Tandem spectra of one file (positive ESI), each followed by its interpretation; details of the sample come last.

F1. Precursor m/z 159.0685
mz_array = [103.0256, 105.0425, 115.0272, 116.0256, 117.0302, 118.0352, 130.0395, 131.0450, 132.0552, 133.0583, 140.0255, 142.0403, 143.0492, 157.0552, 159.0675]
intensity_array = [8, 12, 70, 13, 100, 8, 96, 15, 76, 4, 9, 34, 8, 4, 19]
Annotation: No confident match or formula. RT = 0.8 min

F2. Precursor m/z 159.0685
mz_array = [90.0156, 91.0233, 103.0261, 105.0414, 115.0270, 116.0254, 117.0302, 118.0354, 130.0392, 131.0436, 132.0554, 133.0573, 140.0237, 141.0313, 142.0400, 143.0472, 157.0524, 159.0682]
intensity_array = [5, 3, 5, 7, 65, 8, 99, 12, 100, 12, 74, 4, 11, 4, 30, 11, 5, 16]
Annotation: Unknown. RT = 0.8 min

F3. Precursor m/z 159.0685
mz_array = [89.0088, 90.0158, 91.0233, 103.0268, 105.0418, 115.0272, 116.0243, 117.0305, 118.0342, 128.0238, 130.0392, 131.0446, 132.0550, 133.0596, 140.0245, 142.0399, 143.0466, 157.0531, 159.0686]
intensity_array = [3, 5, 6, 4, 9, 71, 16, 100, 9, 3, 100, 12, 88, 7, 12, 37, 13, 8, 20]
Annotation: Unknown. RT = 0.9 min

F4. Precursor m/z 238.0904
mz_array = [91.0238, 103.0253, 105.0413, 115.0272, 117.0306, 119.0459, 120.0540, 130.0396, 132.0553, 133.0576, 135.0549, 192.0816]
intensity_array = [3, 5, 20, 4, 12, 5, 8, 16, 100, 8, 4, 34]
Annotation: No annotation. RT = 0.9 min

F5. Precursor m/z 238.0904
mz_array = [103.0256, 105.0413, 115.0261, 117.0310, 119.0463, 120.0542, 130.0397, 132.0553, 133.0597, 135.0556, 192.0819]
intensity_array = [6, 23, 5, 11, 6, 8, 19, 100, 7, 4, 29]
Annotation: Unknown. RT = 1.0 min

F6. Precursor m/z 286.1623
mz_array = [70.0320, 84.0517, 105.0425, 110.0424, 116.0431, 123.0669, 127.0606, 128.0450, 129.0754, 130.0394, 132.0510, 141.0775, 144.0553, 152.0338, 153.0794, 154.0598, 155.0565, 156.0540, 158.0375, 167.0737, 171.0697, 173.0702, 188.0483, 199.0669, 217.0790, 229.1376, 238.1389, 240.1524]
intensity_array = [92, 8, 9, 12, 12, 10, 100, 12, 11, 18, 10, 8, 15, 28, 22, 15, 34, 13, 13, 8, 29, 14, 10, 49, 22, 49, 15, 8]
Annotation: Not annotated. RT = 1.1 min

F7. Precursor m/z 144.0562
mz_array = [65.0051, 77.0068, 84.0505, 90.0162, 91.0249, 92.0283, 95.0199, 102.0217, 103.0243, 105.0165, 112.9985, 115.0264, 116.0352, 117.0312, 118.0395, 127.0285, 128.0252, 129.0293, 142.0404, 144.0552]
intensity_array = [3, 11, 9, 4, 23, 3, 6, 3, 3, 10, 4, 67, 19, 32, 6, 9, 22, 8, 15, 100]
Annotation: Losses from the precursor: NH3 to 127.0285. Small ions: 118.0395 C6H4N3+. RT = 1.3 min

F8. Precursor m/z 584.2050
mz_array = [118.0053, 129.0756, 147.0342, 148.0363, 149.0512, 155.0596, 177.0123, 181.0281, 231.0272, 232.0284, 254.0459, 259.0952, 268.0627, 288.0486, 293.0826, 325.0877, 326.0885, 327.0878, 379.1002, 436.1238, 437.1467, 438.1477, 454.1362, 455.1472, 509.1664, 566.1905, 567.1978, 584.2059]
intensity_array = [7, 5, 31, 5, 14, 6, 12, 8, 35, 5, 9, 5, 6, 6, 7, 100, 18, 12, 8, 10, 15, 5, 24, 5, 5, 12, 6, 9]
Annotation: Formula candidates: C27H35N3NaO8S+ (100% of fragment height). RT = 1.3 min

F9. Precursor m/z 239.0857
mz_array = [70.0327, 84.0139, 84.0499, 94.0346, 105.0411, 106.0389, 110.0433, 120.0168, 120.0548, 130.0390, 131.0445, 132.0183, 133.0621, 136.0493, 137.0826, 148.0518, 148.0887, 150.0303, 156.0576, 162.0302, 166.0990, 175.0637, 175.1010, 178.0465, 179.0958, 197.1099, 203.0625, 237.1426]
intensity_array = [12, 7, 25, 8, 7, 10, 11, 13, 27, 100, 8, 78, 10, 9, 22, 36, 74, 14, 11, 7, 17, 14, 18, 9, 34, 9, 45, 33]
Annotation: Losses from the precursor: C5H7NO3 to 110.0433. RT = 1.5 min

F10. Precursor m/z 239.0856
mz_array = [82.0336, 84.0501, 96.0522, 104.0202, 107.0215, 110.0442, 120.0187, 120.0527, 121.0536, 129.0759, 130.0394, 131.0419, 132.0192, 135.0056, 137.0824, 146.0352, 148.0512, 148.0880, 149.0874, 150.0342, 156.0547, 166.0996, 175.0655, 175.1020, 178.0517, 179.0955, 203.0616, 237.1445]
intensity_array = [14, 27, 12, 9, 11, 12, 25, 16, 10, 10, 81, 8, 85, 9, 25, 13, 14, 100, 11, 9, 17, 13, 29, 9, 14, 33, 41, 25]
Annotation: Unassigned. RT = 1.6 min

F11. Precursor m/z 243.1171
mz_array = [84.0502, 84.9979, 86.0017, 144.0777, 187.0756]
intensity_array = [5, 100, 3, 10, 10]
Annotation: Formula candidates: C11H19N2O2S+ (41% of fragment height). RT = 1.6 min

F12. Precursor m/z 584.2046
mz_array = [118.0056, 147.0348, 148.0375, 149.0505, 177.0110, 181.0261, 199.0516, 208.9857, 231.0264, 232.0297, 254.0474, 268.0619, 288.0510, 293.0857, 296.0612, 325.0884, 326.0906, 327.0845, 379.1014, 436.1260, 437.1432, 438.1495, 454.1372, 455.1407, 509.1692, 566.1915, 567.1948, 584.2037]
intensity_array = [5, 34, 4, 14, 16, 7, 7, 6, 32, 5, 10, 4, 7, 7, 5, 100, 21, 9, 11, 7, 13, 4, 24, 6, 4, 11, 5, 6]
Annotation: Losses from the precursor: H2O to 566.1915. Formula candidates: C27H35N3NaO8S+ (100% of fragment height). RT = 1.7 min

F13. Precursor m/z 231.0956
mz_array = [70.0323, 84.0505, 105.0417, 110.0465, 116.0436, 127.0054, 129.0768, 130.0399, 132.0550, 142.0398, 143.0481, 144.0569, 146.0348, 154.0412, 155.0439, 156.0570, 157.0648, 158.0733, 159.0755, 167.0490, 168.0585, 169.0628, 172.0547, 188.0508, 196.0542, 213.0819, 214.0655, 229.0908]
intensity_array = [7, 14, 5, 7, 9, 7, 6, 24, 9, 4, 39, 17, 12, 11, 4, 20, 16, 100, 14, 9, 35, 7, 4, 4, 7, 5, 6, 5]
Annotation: Small ions: 132.0550 C7H6N3+. RT = 1.7 min

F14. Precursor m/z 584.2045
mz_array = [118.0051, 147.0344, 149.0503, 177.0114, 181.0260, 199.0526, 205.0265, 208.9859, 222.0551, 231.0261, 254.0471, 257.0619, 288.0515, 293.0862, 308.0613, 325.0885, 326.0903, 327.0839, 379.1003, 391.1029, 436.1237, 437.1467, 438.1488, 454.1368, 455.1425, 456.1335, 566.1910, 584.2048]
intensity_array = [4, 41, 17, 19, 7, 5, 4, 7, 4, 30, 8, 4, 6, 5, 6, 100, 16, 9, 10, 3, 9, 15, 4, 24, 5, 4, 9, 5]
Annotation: Formula candidates: C27H35N3NaO8S+ (100% of fragment height). RT = 1.7 min

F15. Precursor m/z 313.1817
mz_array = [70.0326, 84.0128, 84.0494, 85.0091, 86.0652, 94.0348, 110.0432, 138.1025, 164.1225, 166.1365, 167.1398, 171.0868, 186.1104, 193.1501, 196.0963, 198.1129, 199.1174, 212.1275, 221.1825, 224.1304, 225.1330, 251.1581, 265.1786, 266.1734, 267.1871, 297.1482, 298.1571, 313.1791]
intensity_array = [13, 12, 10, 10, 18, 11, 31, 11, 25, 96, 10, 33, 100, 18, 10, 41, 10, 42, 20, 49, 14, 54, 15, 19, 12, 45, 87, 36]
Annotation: Losses from the precursor: CH4S to 265.1786. Small ions: 138.1025 C7H12N3+. RT = 1.7 min

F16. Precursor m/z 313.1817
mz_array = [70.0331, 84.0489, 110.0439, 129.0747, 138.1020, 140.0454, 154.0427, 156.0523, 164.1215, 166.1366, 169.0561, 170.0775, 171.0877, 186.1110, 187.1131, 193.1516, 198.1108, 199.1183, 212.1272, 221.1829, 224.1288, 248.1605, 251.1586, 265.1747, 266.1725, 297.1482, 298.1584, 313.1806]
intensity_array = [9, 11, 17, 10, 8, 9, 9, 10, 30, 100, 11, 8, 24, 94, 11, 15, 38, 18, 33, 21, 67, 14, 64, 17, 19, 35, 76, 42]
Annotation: Small ions: 138.1020 C7H12N3+. RT = 1.8 min

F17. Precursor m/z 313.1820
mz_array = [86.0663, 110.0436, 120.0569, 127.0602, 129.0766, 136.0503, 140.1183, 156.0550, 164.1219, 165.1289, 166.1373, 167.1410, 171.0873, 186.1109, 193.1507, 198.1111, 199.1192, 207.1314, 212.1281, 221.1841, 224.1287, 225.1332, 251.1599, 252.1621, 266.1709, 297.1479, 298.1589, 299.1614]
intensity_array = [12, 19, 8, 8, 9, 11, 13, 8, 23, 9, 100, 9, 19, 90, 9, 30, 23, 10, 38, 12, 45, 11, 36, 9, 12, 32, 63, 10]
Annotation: No annotation. RT = 1.8 min

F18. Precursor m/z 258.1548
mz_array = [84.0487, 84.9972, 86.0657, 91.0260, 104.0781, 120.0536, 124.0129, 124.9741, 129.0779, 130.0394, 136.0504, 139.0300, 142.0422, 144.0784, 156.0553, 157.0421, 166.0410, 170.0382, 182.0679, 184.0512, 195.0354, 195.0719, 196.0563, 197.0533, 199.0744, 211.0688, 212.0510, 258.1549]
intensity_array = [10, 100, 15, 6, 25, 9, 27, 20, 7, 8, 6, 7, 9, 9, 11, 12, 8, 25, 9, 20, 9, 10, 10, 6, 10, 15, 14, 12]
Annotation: Not annotated. RT = 2.0 min

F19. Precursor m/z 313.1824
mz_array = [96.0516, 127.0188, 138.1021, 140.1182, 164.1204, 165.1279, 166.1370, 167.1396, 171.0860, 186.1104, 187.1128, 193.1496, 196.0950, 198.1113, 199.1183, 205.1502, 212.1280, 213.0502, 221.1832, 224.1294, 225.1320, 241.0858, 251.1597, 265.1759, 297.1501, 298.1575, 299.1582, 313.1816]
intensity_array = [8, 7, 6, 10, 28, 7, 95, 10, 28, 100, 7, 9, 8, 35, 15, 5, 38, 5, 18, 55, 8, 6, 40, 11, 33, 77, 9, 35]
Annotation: Small ions: 165.1279 C11H17O+, 140.1182 C7H14N3+. RT = 2.1 min

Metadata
Source given for the study: Several mushrooms species
Instrument: impact HD
Study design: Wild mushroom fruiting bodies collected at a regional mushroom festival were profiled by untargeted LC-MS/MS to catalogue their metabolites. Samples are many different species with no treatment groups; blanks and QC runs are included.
Material: mushroom fruiting body tissue
Setting: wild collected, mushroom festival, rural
Extract: methanol
Data set: Mount Pisgah Mushrooms 2019 Samples
